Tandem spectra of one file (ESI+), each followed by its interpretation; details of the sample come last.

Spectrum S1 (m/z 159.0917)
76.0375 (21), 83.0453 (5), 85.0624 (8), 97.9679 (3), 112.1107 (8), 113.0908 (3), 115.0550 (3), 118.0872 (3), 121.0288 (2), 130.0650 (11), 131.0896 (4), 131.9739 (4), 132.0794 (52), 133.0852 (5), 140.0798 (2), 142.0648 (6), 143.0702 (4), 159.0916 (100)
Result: Precursor loses NH3 to 142.0648. C10H11N2+; most likely C10H10N2 as [M+H]+. No structure assigned. Retention 99 s.

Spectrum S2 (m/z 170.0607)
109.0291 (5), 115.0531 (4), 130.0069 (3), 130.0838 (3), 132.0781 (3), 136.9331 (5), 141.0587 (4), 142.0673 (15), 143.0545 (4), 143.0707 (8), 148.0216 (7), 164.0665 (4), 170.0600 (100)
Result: Ion formula probably C11H8NO+. A better scan would help confirm this. Retention 100 s.

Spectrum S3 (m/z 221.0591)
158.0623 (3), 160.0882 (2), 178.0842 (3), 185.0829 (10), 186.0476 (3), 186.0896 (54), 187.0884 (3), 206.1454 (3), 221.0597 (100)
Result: Precursor loses HCl to 185.0829. C10H10ClN4+; most likely C10H9ClN4 as [M+H]+. No structure assigned. A better scan would help confirm this. (p = 0.90). Retention 100 s.

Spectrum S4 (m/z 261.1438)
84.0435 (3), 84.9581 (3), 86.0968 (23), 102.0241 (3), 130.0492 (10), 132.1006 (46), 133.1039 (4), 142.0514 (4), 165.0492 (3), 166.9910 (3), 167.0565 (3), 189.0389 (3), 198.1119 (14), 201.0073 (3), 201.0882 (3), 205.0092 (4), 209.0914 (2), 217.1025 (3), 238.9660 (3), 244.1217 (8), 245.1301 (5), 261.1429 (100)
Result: Precursor loses C5H7NO3 to 132.1006. Ion formula C11H21N2O5+; adduct and structure open. Retention 101 s.

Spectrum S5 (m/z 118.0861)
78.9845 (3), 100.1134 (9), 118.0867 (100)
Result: Ion formula probably C5H12NO2+. A better scan would help confirm this. Retention 104 s.

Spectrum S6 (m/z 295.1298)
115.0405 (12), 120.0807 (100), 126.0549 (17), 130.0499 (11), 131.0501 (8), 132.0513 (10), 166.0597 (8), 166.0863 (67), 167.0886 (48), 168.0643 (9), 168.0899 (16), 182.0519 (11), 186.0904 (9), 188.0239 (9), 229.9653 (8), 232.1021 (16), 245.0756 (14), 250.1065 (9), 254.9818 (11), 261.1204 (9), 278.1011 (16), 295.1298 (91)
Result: Precursor loses C5H7NO3 to 166.0863. [M+H]+ of C14H18N2O5; best candidate, uncertain: Glutamylphenylalanine, NC(CCC(=O)NC(Cc1ccccc1)C(=O)O)C(=O)O. (p = 0.56). Retention 105 s.
Candidates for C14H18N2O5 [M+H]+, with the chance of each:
  Glutamylphenylalanine, NC(CCC(=O)NC(Cc1ccccc1)C(=O)O)C(=O)O (0.56)
  something else (0.44)

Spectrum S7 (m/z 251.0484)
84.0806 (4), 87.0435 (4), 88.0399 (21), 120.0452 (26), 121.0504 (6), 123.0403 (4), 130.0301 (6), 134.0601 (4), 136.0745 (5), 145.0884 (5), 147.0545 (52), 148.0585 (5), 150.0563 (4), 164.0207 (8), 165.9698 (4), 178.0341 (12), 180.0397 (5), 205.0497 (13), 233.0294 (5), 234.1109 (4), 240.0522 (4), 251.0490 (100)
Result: Formula candidates: C11H11N2O3S+ (53% of fragment height). Top candidate: [M+H]+ of C11H10N2O3S. Retention 106 s.

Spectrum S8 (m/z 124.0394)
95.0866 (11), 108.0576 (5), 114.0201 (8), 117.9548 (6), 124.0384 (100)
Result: Ion formula probably C6H6NO2+. Retention 106 s.

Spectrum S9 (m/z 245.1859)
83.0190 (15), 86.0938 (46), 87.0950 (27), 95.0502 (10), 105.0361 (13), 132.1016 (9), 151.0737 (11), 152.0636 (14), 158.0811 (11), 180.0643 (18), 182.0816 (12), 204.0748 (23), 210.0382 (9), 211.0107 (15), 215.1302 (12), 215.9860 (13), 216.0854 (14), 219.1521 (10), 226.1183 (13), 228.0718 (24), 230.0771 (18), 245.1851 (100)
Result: Ion formula C12H25N2O3+; adduct and structure open. A better scan would help confirm this. Some main peaks are unassigned, so the spectrum may be mixed. Retention 111 s.

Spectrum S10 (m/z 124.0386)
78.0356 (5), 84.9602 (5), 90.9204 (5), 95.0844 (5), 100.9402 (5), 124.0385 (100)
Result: Ion formula probably C6H6NO2+. Retention 113 s.

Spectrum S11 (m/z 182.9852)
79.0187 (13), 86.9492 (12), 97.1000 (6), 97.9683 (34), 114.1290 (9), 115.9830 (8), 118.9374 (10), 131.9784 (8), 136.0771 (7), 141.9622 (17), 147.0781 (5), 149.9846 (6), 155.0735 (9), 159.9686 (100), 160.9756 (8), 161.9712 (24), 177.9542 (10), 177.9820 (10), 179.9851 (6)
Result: Reads as inorganic or metal-containing ion. (p = 0.80). Retention 116 s.

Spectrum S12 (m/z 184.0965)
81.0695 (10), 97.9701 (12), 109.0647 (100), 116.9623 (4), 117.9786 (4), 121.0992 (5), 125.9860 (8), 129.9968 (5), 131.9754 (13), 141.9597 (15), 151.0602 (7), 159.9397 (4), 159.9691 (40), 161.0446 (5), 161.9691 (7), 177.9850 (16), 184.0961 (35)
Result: Precursor loses C2H5NO2 to 109.0647. Ion formula probably C9H14NO3+. A better scan would help confirm this. (p = 0.77). Retention 118 s.

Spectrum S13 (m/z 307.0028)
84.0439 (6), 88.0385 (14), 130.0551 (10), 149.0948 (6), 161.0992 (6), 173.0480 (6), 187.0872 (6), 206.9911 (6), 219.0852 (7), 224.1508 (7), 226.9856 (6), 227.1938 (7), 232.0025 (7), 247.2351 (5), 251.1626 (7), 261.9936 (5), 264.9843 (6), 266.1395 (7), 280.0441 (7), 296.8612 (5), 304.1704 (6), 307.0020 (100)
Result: Ion formula C10H9ClN4NaO2S+; adduct and structure open. Another ion of the same compound would help confirm this. Retention 128 s.

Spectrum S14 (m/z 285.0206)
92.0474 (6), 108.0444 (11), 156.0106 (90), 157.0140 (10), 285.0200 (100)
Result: [M+H]+ of C10H9ClN4O2S; best candidate, uncertain: Sulfachloropyridazine, Nc1ccc(S(=O)(=O)Nc2ccc(Cl)nn2)cc1. (p = 0.65). Retention 129 s.
Candidates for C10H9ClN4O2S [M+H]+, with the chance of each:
  Sulfachloropyridazine, Nc1ccc(S(=O)(=O)Nc2ccc(Cl)nn2)cc1 (0.65)
  Sulfaclozine, Nc1ccc(S(=O)(=O)Nc2cncc(Cl)n2)cc1 (0.04)
  something else (0.31)

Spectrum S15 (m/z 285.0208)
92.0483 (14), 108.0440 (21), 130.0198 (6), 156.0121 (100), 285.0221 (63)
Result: [M+H]+ of C10H9ClN4O2S: Sulfachloropyridazine, Nc1ccc(S(=O)(=O)Nc2ccc(Cl)nn2)cc1, or an isomer much like it. Likely class: Benzene and substituted derivatives. A better scan would help confirm this. (p = 0.92). Retention 130 s.
Candidates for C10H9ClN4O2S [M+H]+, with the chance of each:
  Sulfachloropyridazine, Nc1ccc(S(=O)(=O)Nc2ccc(Cl)nn2)cc1 (0.30)
  Sulfaclozine, Nc1ccc(S(=O)(=O)Nc2cncc(Cl)n2)cc1 (0.14)
  something else (0.56)

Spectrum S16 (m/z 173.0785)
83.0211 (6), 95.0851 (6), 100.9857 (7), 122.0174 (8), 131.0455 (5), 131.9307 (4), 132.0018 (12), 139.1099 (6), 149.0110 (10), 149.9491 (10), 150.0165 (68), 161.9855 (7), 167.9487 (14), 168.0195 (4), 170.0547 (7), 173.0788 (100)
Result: Ion formula probably C6H14NaO4+. This spectrum alone may not be enough to confirm it. Some main peaks are unassigned, so the spectrum may be mixed. Retention 133 s.

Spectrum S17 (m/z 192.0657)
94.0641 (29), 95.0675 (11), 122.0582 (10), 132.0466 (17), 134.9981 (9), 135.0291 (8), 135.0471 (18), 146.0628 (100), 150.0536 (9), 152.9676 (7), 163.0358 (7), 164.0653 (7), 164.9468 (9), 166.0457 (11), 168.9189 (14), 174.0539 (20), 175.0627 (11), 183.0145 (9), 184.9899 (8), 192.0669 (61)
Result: C10H10NO3+; most likely C10H9NO3 as [M+H]+. No structure assigned. Retention 137 s.

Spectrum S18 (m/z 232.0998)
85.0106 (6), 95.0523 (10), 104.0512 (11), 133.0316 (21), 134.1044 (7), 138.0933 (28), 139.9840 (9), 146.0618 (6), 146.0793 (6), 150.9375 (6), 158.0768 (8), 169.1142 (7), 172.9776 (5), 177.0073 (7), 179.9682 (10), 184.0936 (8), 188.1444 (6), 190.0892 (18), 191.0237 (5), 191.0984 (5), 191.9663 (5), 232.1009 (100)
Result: Precursor loses C2H2O to 190.0892. Ion formula probably C10H18NO3S+. A better scan would help confirm this. Retention 138 s.

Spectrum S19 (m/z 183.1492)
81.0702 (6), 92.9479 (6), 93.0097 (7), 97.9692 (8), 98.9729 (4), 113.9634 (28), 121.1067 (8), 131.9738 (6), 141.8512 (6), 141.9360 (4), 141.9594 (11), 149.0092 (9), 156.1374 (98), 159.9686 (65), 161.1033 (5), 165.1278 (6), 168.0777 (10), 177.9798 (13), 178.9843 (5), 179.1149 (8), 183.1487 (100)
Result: Precursor loses HCN to 156.1374. Ion formula probably C10H19N2O+. Retention 143 s.

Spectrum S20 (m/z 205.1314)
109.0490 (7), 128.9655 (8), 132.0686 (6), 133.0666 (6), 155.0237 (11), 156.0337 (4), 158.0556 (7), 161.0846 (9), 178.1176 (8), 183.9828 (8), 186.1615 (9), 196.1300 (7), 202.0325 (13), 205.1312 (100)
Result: Ion formula probably C10H18N2NaO+. Another ion of the same compound would help confirm this. Retention 143 s.

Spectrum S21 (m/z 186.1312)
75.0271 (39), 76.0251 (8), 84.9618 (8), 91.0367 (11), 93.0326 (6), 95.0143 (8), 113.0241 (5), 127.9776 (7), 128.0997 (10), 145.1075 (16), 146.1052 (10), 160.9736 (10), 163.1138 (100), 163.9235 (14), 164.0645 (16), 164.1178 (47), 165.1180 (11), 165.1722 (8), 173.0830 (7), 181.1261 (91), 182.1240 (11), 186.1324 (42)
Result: Unknown. Retention 149 s.

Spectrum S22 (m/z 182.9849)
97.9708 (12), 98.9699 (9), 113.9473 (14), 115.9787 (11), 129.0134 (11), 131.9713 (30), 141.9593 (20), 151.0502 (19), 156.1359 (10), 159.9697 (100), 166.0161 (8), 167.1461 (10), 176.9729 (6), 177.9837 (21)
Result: Reads as inorganic or metal-containing ion. (p = 0.80). Retention 150 s.

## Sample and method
Organism: Mus musculus
Instrument: maXis
Preparation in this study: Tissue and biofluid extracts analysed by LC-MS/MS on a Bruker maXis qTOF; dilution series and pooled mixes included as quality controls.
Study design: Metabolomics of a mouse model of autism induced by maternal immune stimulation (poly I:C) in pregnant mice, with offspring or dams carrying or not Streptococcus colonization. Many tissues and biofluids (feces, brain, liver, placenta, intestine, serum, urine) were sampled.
Material: fluid
Treatment: saline, no Streptococcus
Study: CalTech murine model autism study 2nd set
